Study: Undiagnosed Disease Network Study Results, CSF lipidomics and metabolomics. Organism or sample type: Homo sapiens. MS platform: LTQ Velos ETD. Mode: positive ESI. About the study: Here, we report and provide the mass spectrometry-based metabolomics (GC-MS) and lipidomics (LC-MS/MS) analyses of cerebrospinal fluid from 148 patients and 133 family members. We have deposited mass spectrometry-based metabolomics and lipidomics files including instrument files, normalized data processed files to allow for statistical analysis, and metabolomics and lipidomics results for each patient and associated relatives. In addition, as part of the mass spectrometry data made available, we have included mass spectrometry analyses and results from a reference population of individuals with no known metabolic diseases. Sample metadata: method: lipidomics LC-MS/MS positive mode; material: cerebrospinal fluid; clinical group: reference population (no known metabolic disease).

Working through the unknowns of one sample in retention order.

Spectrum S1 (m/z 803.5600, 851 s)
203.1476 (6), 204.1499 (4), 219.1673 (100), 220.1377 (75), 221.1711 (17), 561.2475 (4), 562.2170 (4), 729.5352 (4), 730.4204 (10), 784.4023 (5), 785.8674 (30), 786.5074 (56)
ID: Tentative composition C48H73N4O6+. What was isolated is the M+2 isotope of that ion.

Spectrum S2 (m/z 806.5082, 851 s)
241.1582 (7), 370.1945 (44, C15H29N3NaO6+), 588.3419 (100)
ID: C48H69N3NaO6+; most likely C48H69N3O6 as [M+Na]+. No structure assigned. A better scan would help confirm this. Estimated probability 0.75.
Candidates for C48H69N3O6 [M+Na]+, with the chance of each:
Irganox 3114, CC(C)(C)c1cc(Cn2c(=O)n(Cc3cc(C(C)(C)C)c(O)c(C(C)(C)C)c3)c(=O)n(Cc3cc(C(C)(C)C)c(O)c(C(C)(C)C)c3)c2=O)cc(C(C)(C)C)c1O 0.30
something else 0.70

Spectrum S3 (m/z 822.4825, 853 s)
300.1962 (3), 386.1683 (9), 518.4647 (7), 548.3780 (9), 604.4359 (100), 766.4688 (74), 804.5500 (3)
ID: Tentative composition C48H69KN3O6+. Another ion of the same compound would help confirm this.

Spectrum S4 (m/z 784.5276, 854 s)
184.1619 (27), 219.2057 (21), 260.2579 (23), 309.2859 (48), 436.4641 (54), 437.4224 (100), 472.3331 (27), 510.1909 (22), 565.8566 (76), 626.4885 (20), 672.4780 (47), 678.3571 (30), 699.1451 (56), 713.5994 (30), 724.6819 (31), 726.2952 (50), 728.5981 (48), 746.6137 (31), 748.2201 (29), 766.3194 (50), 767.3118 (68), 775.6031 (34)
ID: Tentative composition C48H70N3O6+. Another ion of the same compound would help confirm this.

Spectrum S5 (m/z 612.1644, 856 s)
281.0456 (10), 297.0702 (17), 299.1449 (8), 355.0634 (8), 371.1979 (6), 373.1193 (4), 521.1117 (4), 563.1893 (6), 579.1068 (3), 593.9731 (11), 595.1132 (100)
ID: Reads as siloxane background ion. A better scan would help confirm this. Estimated probability 0.93.

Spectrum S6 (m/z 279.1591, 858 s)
149.0237 (100, C8H5O3+), 279.1568 (5, C16H23O4+ (precursor))
ID: C16H23O4+; most likely C16H22O4 as [M+H]+. No structure assigned. Likely class: Benzene and substituted derivatives. Estimated probability 0.84.
Candidates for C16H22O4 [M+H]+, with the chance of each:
Dibutyl phthalate, CCCCOC(=O)c1ccccc1C(=O)OCCCC 0.30
Diisobutyl phthalate, CC(C)COC(=O)c1ccccc1C(=O)OCC(C)C 0.06
Octyl hydrogen phthalate, CCCCCCCCOC(=O)c1ccccc1C(=O)O 0.06
something else 0.58

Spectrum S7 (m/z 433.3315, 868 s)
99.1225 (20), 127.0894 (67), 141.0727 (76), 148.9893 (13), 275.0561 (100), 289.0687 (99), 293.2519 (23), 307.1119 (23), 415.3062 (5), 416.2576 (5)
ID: Tentative composition C27H45O4+. A better scan would help confirm this. Some main peaks are unassigned, so the spectrum may be mixed.

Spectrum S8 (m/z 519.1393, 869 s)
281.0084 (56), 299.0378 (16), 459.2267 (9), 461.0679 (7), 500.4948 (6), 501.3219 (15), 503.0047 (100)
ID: Reads as siloxane background ion. A better scan would help confirm this. Estimated probability 0.93.

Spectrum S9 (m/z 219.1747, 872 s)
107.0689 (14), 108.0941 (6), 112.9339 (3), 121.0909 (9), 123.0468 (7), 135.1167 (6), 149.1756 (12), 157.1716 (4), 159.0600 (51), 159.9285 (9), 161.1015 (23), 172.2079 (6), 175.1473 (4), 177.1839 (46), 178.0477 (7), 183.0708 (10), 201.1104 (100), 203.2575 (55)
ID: Tentative composition C15H23O+. A better scan would help confirm this. Some main peaks are unassigned, so the spectrum may be mixed.

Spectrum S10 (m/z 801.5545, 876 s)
203.1837 (8), 219.1393 (100, C14H19O2+), 560.3262 (3), 727.7363 (5), 728.5229 (8, C47H70NO5+), 741.3804 (4), 743.3831 (5), 783.4716 (14), 784.5864 (44)
ID: C48H73N4O6+; most likely C48H69N3O6 as [M+NH4]+. No structure assigned. Another ion of the same compound would help confirm this. Estimated probability 0.74.

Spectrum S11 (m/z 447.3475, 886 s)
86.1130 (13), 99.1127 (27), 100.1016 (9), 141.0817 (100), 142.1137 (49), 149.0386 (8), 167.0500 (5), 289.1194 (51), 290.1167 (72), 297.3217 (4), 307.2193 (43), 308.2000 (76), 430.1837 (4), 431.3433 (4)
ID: Tentative composition C28H47O4+. A better scan would help confirm this. Some main peaks are unassigned, so the spectrum may be mixed.

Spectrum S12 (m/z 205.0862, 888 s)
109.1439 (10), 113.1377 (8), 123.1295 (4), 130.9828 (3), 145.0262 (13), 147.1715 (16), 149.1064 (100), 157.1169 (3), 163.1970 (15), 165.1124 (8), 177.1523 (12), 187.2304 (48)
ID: Tentative composition C12H13O3+. A better scan would help confirm this. Some main peaks are unassigned, so the spectrum may be mixed.

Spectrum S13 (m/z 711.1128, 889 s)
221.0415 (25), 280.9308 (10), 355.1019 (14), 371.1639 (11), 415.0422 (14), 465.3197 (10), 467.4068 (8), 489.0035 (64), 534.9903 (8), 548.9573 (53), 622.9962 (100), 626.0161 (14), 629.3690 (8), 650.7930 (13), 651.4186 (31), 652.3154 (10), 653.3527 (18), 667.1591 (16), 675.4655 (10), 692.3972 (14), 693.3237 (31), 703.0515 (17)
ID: Reads as siloxane background ion. A better scan would help confirm this. Estimated probability 0.93.

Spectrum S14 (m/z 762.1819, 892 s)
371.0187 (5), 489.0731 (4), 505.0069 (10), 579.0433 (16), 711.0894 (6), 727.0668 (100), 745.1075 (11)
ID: Reads as siloxane background ion. A better scan would help confirm this. Estimated probability 0.93.

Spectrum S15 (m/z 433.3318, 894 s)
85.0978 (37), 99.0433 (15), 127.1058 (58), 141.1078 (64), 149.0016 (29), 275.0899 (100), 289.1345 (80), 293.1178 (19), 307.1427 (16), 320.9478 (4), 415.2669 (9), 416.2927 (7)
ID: Tentative composition C27H45O4+. A better scan would help confirm this. Some main peaks are unassigned, so the spectrum may be mixed.

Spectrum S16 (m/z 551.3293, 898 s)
327.0787 (3), 383.1419 (29, C22H24O4P+), 439.2045 (100, C26H32O4P+), 495.2675 (16, C30H40O4P+)
ID: Tentatively bis(2,4-ditert-butylphenyl) phenyl phosphate, CC(C)(C)c1ccc(OP(=O)(Oc2ccccc2)Oc2ccc(C(C)(C)C)cc2C(C)(C)C)c(C(C)(C)C)c1 (C34H47O4P, [M+H]+). Likely class: Organic phosphoric acids and derivatives. Estimated probability 0.55.
Candidates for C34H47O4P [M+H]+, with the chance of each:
bis(2,4-ditert-butylphenyl) phenyl phosphate, CC(C)(C)c1ccc(OP(=O)(Oc2ccccc2)Oc2ccc(C(C)(C)C)cc2C(C)(C)C)c(C(C)(C)C)c1 0.55
something else 0.45

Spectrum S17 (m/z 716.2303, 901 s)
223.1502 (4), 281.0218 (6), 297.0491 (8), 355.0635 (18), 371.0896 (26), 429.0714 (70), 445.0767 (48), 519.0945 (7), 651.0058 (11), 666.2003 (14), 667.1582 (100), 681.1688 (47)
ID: Reads as siloxane background ion. A better scan would help confirm this. Estimated probability 0.93.

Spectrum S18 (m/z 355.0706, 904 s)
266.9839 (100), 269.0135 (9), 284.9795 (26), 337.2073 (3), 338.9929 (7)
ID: Reads as siloxane background ion. A better scan would help confirm this. Estimated probability 0.93.

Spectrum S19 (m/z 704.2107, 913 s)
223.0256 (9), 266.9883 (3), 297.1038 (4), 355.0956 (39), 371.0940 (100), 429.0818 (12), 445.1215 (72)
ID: Reads as siloxane background ion. A better scan would help confirm this. Estimated probability 0.93.

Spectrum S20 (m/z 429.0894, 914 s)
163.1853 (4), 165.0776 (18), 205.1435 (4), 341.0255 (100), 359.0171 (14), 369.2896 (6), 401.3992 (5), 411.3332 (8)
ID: Reads as siloxane background ion. A better scan would help confirm this. Estimated probability 0.93.

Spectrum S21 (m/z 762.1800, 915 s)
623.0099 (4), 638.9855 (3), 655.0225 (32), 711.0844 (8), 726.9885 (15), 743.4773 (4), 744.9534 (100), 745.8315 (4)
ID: Reads as siloxane background ion. A better scan would help confirm this. Estimated probability 0.90.

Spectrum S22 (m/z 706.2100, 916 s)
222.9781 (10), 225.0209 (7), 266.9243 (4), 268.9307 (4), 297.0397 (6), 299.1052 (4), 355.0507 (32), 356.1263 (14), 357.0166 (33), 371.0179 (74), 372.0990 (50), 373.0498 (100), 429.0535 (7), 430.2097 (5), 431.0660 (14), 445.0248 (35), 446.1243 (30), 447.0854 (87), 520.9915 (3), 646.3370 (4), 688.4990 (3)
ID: Reads as siloxane background ion. A better scan would help confirm this. Estimated probability 0.93.
